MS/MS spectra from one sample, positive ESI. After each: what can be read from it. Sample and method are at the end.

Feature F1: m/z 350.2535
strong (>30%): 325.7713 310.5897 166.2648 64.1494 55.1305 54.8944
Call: Tentative composition C17H36NO6+. This scan alone may not settle the call. Much of the strong signal is not assigned to this ion. The spectrum may be mixed. Eluted at 27.3 min. Energy setting: 30.

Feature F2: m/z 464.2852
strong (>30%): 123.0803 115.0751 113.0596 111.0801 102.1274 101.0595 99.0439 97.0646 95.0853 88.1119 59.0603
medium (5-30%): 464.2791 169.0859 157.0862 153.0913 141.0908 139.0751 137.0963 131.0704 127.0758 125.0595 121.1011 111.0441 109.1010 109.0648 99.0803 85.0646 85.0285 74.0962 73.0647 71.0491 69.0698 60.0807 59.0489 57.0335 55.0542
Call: Tentative composition C22H42NO9+. Estimated probability 0.75. Eluted at 27.3 min. Energy setting: 30.
Annotated peaks: 464.2791 = C22H42NO9+ (precursor); 169.0859 = C9H13O3+; 157.0862 = C8H13O3+; 153.0913 = C9H13O2+; 141.0908 = C8H13O2+; 139.0751 = C8H11O2+; 137.0963 = C9H13O+; 131.0704 = C6H11O3+; 127.0758 = C7H11O2+; 125.0595 = C7H9O2+; 123.0803 = C8H11O+; 121.1011 = C9H13+; 115.0751 = C6H11O2+; 113.0596 = C6H9O2+; 111.0801 = C7H11O+; 111.0441 = C6H7O2+; 109.1010 = C8H13+; 109.0648 = C7H9O+; 101.0595 = C5H9O2+; 99.0803 = C6H11O+; 99.0439 = C5H7O2+; 97.0646 = C6H9O+; 95.0853 = C7H11+; 85.0646 = C5H9O+; 85.0285 = C4H5O2+; 73.0647 = C4H9O+; 71.0491 = C4H7O+; 69.0698 = C5H9+; 59.0489 = C3H7O+; 57.0335 = C3H5O+; 55.0542 = C4H7+

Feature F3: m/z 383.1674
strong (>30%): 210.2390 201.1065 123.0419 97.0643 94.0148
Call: Composition C17H28NaO8+; not identified further. This ion alone may not settle the call. The spectrum may be mixed. Eluted at 27.3 min. Energy setting: 30.

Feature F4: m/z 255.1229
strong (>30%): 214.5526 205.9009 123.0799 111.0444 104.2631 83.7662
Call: Tentative composition C13H19O5+. This ion alone may not settle the call. Much of the strong signal is not assigned to this ion. The spectrum may be mixed. Eluted at 27.3 min. Energy setting: 30.

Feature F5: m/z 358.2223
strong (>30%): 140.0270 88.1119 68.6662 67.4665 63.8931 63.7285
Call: Tentative composition C18H32NO6+. This scan alone may not settle the call. Much of the strong signal is not assigned to this ion. The spectrum may be mixed. Eluted at 27.3 min. Energy setting: 30.

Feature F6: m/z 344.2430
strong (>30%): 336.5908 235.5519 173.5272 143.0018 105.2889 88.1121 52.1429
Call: Tentative composition C18H34NO5+. This scan alone may not settle the call. Much of the strong signal is not assigned to this ion. The spectrum may be mixed. Eluted at 27.3 min. Energy setting: 30.

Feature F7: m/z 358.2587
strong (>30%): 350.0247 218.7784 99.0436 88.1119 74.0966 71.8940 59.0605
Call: Tentative composition C19H36NO5+. This scan alone may not settle the call. Estimated probability 0.88. The spectrum may be mixed. Eluted at 27.3 min. Energy setting: 30.
Annotated peaks: 99.0436 = C5H7O2+; 88.1119 = C5H14N+; 74.0966 = C4H12N+

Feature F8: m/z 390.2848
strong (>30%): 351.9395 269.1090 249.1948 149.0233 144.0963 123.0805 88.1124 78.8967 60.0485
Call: Tentative composition C20H40NO6+. This scan alone may not settle the call. The spectrum may be mixed. Eluted at 27.3 min. Energy setting: 30.

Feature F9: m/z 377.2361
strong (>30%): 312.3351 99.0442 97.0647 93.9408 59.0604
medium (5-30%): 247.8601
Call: Tentative composition C18H34NO7+. The selected precursor is its M+1 isotope peak. The spectrum may be mixed. Eluted at 27.3 min. Energy setting: 30.

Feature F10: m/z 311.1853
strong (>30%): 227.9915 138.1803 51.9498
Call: Tentative composition C17H27O5+. This ion alone may not settle the call. The spectrum may be mixed. Eluted at 27.3 min. Energy setting: 30.

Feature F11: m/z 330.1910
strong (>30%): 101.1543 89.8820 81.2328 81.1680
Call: Tentative composition C16H28NO6+. This scan alone may not settle the call. Much of the strong signal is not assigned to this ion. The spectrum may be mixed. Eluted at 27.3 min. Energy setting: 30.

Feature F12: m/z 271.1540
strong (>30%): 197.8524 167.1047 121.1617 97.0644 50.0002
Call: Tentative composition C14H23O5+. This ion alone may not settle the call. Much of the strong signal is not assigned to this ion. The spectrum may be mixed. Eluted at 27.3 min. Energy setting: 30.

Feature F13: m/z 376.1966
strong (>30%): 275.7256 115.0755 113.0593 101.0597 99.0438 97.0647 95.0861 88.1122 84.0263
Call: Tentative composition C17H30NO8+. Estimated probability 0.85. The spectrum may be mixed. Eluted at 27.3 min. Energy setting: 30.
Annotated peaks: 115.0755 = C6H11O2+; 113.0593 = C6H9O2+; 101.0597 = C5H9O2+; 99.0438 = C5H7O2+; 97.0647 = C6H9O+; 95.0861 = C7H11+

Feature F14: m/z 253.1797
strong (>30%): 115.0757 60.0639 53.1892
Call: Composition C15H25O3+; not identified further. This scan alone may not settle the call. Eluted at 27.3 min. Energy setting: 30.

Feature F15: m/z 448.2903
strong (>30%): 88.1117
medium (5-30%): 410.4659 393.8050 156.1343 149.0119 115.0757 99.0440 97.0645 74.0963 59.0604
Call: Tentative composition C22H42NO8+. This ion alone may not settle the call. Estimated probability 0.65. Eluted at 27.3 min. Energy setting: 30.
Annotated peaks: 115.0757 = C6H11O2+; 99.0440 = C5H7O2+; 97.0645 = C6H9O+; 88.1117 = C5H14N+; 74.0963 = C4H12N+

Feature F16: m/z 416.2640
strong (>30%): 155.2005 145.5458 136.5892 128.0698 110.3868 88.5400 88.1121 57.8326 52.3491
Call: Tentative composition C21H38NO7+. This scan alone may not settle the call. Much of the strong signal is not assigned to this ion. The spectrum may be mixed. Eluted at 27.3 min. Energy setting: 30.

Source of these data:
Sample origin: Caenorhabditis elegans
Instrument: Thermo Orbitrap ID-X Tribrid
Sample: method: positive mode lipidomics, C18; time: day 1 adult; material: whole worms (day 1 adults); genotype: osm-8(dr170) mutant; medium: NGM plates with OP50, 51 mM NaCl; sample source: C.Elegans tissue
Study: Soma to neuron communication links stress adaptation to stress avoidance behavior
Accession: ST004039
